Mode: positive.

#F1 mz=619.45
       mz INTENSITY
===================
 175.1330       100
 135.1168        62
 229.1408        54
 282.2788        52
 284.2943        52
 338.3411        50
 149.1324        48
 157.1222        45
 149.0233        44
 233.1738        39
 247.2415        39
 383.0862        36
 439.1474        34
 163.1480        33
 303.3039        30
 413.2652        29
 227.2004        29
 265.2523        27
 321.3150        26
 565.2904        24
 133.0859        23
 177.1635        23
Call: By mass alone: 135.1168 C10H15+. Elutes at 3664 s.

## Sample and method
Species: Theonella swinhoei
Mass spectrometer: Q Exactive
Preparation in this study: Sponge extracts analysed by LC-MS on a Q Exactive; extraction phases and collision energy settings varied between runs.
Project: Theonella swinhoei (white chemotype)
